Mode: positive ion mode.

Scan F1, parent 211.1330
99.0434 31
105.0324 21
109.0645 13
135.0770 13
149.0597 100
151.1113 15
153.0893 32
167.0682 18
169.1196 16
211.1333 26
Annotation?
Ion C12H19O3+, likely [M+H]+ of C12H18O3; structure open. Confidence 0.77. It comes off at 134 s.
Assigned peaks: m/z 99.0434 C5H7O2+ loss of C7H12O | m/z 105.0324 C7H5O+ loss of C5H14O2 | m/z 109.0645 C7H9O+ loss of C5H10O2 | m/z 149.0597 C9H9O2+ loss of C3H10O | m/z 151.1113 C10H15O+ loss of C2H4O2 | m/z 211.1333 C12H19O3+ (precursor)
Possible structures for C12H18O3 [M+H]+ (probability): CC(=O)C=CC1C2(C)CC(O)CC1(C)O2 0.10 | not listed 0.90

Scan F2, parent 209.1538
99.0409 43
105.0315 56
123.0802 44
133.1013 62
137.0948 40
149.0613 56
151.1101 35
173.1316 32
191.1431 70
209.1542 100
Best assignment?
Composition C13H21O2+; not identified further. Some main peaks are unassigned, so the spectrum may be mixed. It comes off at 183 s.

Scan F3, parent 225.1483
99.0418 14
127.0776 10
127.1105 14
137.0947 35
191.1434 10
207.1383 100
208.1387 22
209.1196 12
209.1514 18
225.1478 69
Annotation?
Composition C13H21O3+; not identified further. This scan alone may not settle the call. Confidence 0.95. It comes off at 191 s.
Assigned peaks: m/z 127.1105 C8H15O+ loss of C5H6O2 | m/z 137.0947 C9H13O+ loss of C4H8O2 | m/z 207.1383 C13H19O2+ loss of H2O | m/z 225.1478 C13H21O3+ (precursor)

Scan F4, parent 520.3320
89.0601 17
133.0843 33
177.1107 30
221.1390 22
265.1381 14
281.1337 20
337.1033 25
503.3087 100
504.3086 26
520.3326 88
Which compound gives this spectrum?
Composition C22H50NO12+; not identified further. This scan alone may not settle the call. It comes off at 170 s.

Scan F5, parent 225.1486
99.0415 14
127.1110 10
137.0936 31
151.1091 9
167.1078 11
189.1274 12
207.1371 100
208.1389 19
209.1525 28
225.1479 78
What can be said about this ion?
Composition C13H21O3+; not identified further. This scan alone may not settle the call. Confidence 0.95. It comes off at 189 s.
Assigned peaks: m/z 127.1110 C8H15O+ loss of C5H6O2 | m/z 189.1274 C13H17O+ loss of 2 H2O | m/z 207.1371 C13H19O2+ loss of H2O | m/z 225.1479 C13H21O3+ (precursor)

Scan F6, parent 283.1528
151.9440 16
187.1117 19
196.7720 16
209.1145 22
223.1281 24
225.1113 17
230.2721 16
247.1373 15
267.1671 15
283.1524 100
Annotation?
Best ion formula, uncertain: C15H23O5+. This scan alone may not settle the call. Some main peaks are unassigned, so the spectrum may be mixed. It comes off at 126 s.

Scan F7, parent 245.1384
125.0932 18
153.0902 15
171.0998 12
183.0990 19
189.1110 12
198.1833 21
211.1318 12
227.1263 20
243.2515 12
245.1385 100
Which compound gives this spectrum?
Composition C12H21O5+; not identified further. This scan alone may not settle the call. It comes off at 187 s.

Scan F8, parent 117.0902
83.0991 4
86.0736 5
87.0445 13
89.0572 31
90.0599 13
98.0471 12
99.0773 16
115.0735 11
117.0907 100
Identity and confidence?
Precursor loses C2H4 to 89.0572. Small ions: 87.0445 C4H7O2+. No confident formula. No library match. It comes off at 211 s.

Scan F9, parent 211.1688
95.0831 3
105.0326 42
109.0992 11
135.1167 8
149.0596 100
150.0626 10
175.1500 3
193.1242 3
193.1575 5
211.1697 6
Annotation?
Composition C13H23O2+; not identified further. This scan alone may not settle the call. Some main peaks are unassigned, so the spectrum may be mixed. It comes off at 220 s.

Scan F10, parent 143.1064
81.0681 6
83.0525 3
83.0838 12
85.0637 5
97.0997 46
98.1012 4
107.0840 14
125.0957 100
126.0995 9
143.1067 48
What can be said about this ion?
Ion C8H15O2+, likely [M+H]+ of C8H14O2; structure open. This scan alone may not settle the call. Confidence 0.91. It comes off at 164 s.
Assigned peaks: m/z 85.0637 C5H9O+ loss of C3H6O | m/z 125.0957 C8H13O+ loss of H2O | m/z 143.1067 C8H15O2+ (precursor)
Possible structures for C8H14O2 [M+H]+ (probability): gamma-Octanolactone, CCCCC1CCC(=O)O1 0.09 | 3,6-Octanedione, CCC(=O)CCC(=O)CC 0.04 | 6-methylheptane-2,5-dione, CC(=O)CCC(=O)C(C)C 0.03 | 3-methylheptane-2,6-dione, CC(=O)CCC(C)C(C)=O 0.03 | 2,5-Octanedione, CCCC(=O)CCC(C)=O 0.03 | not listed 0.78

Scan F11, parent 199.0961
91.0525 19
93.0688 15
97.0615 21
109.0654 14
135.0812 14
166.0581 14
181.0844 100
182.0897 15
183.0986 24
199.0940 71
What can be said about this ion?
Precursor loses H2O to 181.0844. Candidate ion formulas, none certain: C10H15O4+ (score 0.79, explains 26%). The first would be C10H14O4 as [M+H]+. Assuming C10H15O4+: assigned ions: 181.0844 C10H13O3+, 93.0688 C7H9+. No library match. It comes off at 124 s.

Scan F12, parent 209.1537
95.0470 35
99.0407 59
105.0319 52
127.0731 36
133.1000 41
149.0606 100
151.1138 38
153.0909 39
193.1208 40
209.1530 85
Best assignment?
Composition C13H21O2+; not identified further. Some main peaks are unassigned, so the spectrum may be mixed. It comes off at 163 s.

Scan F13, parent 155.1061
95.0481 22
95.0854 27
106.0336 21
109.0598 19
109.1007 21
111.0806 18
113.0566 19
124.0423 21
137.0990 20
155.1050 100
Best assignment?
Best ion formula, uncertain: C9H15O2+. It comes off at 220 s.

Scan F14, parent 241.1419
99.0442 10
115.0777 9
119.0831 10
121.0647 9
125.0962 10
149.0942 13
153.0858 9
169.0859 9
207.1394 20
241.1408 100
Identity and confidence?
Best ion formula, uncertain: C11H22NaO4+. Another ion of the same compound would help confirm this. It comes off at 144 s.

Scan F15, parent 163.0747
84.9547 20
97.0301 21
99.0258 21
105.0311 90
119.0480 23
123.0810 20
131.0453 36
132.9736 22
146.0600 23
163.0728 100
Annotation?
No confident formula. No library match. It comes off at 142 s.

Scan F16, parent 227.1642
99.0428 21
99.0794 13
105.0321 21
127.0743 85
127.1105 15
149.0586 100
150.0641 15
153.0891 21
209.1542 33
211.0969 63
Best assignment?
Composition C13H23O3+; not identified further. Another ion of the same compound would help confirm this. It comes off at 211 s.

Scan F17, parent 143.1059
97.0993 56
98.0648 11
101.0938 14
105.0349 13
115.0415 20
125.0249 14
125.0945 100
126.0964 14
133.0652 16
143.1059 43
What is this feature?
Composition C8H15O2+; not identified further. This scan alone may not settle the call. It comes off at 207 s.

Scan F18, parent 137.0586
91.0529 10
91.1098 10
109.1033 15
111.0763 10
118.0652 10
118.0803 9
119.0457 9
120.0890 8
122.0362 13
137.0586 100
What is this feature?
Precursor loses CH2O2 to 91.0529. No confident formula. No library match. It comes off at 132 s.

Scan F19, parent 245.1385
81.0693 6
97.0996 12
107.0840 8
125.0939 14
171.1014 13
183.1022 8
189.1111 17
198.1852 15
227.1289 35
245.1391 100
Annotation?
Composition C12H21O5+; not identified further. It comes off at 185 s.

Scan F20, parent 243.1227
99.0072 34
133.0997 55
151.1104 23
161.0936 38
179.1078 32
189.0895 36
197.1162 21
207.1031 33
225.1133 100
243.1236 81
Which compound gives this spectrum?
Precursor loses CH2O2 to 197.1162, 3 H2O to 189.0895. Small ions: 99.0072 C4H3O3+. No confident formula. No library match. It comes off at 215 s.

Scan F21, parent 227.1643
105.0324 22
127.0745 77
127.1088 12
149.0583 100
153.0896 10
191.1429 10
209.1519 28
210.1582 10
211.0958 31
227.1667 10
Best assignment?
Ion C13H23O3+, likely [M+H]+ of C13H22O3; structure open. Some main peaks are unassigned, so the spectrum may be mixed. It comes off at 216 s.

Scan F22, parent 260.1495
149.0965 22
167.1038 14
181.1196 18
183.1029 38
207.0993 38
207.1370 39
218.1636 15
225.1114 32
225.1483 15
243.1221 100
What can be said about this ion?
Composition C12H22NO5+; not identified further. It comes off at 170 s.

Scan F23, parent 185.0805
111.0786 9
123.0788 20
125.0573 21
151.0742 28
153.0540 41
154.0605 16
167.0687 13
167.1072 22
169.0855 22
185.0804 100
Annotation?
Composition C9H13O4+; not identified further. It comes off at 133 s.

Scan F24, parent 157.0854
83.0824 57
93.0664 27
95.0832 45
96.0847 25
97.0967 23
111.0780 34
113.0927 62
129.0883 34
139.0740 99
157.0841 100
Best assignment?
Best ion formula, uncertain: C8H13O3+. This scan alone may not settle the call. It comes off at 159 s.

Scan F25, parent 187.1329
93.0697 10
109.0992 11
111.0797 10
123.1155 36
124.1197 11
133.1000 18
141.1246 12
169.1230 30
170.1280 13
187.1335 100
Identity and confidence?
Ion C10H19O3+, likely [M+H]+ of C10H18O3; structure open. It comes off at 216 s.

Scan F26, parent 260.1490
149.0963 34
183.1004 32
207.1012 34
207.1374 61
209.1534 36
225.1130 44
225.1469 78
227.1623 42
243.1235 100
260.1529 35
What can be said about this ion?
Best ion formula, uncertain: C12H22NO5+. Some main peaks are unassigned, so the spectrum may be mixed. It comes off at 172 s.

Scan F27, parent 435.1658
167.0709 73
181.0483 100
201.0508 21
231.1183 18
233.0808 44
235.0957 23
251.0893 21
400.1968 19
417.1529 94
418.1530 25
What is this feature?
Best ion formula, uncertain: C22H27O9+. This scan alone may not settle the call. It comes off at 172 s.

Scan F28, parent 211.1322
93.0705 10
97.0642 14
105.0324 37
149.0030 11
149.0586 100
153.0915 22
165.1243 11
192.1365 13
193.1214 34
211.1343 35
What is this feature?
Best ion formula, uncertain: C12H19O3+. Confidence 0.81. It comes off at 173 s.
Assigned peaks: m/z 93.0705 C7H9+ loss of C5H10O3 | m/z 97.0642 C6H9O+ loss of C6H10O2 | m/z 105.0324 C7H5O+ loss of C5H14O2 | m/z 149.0586 C9H9O2+ loss of C3H10O | m/z 193.1214 C12H17O2+ loss of H2O | m/z 211.1343 C12H19O3+ (precursor)

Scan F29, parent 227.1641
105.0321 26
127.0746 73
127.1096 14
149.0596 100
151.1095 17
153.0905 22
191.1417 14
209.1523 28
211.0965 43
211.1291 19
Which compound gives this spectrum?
Ion C13H23O3+, likely [M+H]+ of C13H22O3; structure open. Some main peaks are unassigned, so the spectrum may be mixed. It comes off at 212 s.

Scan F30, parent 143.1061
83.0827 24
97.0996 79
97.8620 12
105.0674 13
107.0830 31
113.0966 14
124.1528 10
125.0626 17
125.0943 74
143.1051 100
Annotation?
Composition C8H15O2+; not identified further. This scan alone may not settle the call. It comes off at 169 s.

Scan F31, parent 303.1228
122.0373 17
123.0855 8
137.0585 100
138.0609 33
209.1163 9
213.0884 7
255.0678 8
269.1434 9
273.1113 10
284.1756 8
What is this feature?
Best ion formula, uncertain: C17H19O5+. Confidence 0.81. It comes off at 127 s.
Assigned peaks: m/z 137.0585 C8H9O2+ loss of C9H10O3 | m/z 273.1113 C16H17O4+ loss of CH2O

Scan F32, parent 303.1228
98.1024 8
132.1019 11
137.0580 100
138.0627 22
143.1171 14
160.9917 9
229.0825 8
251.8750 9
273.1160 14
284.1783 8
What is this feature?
Best ion formula, uncertain: C17H19O5+. Some main peaks are unassigned, so the spectrum may be mixed. It comes off at 135 s.

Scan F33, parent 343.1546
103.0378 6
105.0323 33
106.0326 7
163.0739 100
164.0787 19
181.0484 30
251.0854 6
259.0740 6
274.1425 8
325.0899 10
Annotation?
[M+H]+ of C20H22O5; a weak lead is Di(propylene glycol) dibenzoate, CC(COCC(C)OC(=O)c1ccccc1)OC(=O)c1ccccc1 or something close to it. Confidence 0.64. It comes off at 152 s.
Assigned peaks: m/z 103.0378 C4H7O3+ | m/z 105.0323 C7H5O+ | m/z 163.0739 C10H11O2+ loss of C10H12O3 | m/z 181.0484 C9H9O4+ loss of C11H14O | m/z 259.0740 C18H11O2+ loss of C2H12O3
Possible structures for C20H22O5 [M+H]+ (probability): Di(propylene glycol) dibenzoate, CC(COCC(C)OC(=O)c1ccccc1)OC(=O)c1ccccc1 0.40 | 3-(3-benzoyloxypropoxy)propyl benzoate, O=C(OCCCOCCCOC(=O)c1ccccc1)c1ccccc1 0.06 | 2-(2-benzoyloxypropoxy)propyl benzoate, CC(COC(=O)c1ccccc1)OCC(C)OC(=O)c1ccccc1 0.06 | not listed 0.48

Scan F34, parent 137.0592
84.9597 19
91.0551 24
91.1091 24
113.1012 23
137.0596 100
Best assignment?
Best ion formula, uncertain: C8H9O2+. May be an in-source fragment. It comes off at 135 s.

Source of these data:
Species: Homo sapiens
Mass spectrometer: maXis
Preparation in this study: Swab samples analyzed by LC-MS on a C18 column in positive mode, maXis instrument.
Material: skin swab, head
Method: C18 column, positive mode, maXis
Dataset: Surferbiome London
Accession: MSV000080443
